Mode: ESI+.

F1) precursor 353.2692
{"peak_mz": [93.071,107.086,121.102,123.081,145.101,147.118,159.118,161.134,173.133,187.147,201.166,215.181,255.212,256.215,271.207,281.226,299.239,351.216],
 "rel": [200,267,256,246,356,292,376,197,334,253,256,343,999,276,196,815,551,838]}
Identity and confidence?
Best ion formula, uncertain: C21H37O4+. Class: Steroids and steroid derivatives. (p = 0.79). Eluted at 280 s.
Peak assignments: m/z 93.071 C7H9+ | m/z 107.086 C8H11+ | m/z 121.102 C9H13+ | m/z 123.081 C8H11O+ | m/z 147.118 C11H15+ | m/z 159.118 C12H15+ | m/z 161.134 C12H17+ | m/z 173.133 C13H17+ | m/z 255.212 C19H27+ loss of C2H10O4 | m/z 271.207 C19H27O+ loss of C2H10O3 | m/z 281.226 C21H29+ loss of H8O4 | m/z 299.239 C21H31O+ loss of 3 H2O
Candidates for C21H36O4 [M+H]+, with the chance of each: 0.07 CC12CC(O)C3C(CCC4CC(O)CCC43C)C1CCC2C(O)CO | 0.05 CC(O)C1C(O)CC2C3CCC4CC(O)CCC4(C)C3CC(O)C21C | 0.03 CC(O)C1CC(O)C2C3CCC4CC(O)CCC4(CO)C3CCC12C | 0.85 other

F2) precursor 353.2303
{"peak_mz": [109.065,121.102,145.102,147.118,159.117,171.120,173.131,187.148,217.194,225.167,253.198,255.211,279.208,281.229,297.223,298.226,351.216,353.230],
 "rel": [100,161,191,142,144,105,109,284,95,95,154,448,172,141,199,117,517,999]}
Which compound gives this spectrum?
Composition C18H34NaO5+; not identified further. This scan alone may not settle the call. (p = 0.95). Eluted at 283 s.
Peak assignments: m/z 109.065 C7H9O+ | m/z 121.102 C9H13+ | m/z 145.102 C11H13+ | m/z 147.118 C11H15+ | m/z 187.148 C14H19+ | m/z 353.230 C18H34NaO5+ (precursor)

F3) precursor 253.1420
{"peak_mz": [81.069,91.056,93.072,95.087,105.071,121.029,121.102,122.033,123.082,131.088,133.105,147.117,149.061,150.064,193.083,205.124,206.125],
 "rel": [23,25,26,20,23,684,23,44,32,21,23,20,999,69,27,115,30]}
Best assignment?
Composition C12H22NaO4+; not identified further. This ion alone may not settle the call. Eluted at 291 s.

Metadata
Species: Diceros bicornis
MS platform: maXis
Preparation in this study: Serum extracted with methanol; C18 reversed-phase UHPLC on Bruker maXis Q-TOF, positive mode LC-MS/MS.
Material: serum
Extract: methanol
Dataset: SD Zoo - Rhino serum - 2020
